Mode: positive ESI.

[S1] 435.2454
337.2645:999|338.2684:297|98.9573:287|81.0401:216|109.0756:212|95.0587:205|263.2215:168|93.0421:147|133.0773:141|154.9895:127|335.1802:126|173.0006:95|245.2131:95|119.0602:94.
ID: Low-mass fragments fit 119.0602 C7H7N2+, 109.0756 C6H9N2+. No confident formula. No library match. Retention 5.0 min.

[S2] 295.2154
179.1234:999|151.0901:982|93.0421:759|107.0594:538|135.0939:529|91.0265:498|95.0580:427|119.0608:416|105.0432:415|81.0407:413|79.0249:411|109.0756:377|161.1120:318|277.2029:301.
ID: Low-mass fragments fit 119.0608 C7H7N2+, 109.0756 C6H9N2+. No confident formula. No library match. Retention 5.1 min.

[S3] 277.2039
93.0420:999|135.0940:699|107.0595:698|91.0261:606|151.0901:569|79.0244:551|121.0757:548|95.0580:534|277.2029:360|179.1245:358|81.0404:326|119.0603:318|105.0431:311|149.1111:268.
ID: Low-mass fragments fit 119.0603 C7H7N2+. No confident formula. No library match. Retention 5.1 min.

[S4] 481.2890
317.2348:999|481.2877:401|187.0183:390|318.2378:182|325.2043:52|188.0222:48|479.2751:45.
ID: Tentative formulas, best first: C29H41N2O2S+ (91% of fragment height). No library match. Retention 5.2 min.

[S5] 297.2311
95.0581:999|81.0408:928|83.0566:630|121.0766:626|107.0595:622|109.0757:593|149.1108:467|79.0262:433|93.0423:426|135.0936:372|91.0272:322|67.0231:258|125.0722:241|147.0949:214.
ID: Low-mass fragments fit 109.0757 C6H9N2+, 107.0595 C6H7N2+. No confident formula. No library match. Retention 4.8 min.

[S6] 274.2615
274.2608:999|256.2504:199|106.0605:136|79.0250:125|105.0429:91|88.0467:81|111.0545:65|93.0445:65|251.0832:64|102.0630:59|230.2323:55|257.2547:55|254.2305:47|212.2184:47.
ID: Losses from the precursor: H2O to 256.2504. No confident formula. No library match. Retention 4.3 min.

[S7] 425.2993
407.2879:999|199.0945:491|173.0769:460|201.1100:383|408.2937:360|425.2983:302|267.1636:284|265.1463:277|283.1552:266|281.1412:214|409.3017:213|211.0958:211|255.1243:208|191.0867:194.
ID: Losses from the precursor: H2O to 407.2879. No confident formula. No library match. Retention 5.3 min.

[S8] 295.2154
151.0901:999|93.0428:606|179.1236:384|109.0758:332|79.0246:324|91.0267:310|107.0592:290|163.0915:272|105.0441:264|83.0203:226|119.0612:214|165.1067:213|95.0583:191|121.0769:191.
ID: Low-mass fragments fit 109.0758 C6H9N2+, 105.0441 C6H5N2+. No confident formula. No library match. Retention 5.2 min.

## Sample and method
Organism: Clavariadelphus occidentalis
MS platform: impact HD
Extract: methanol
Material: mushroom fruiting body tissue
Setting: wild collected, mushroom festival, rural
Study: Mount Pisgah Mushrooms 2019 Samples
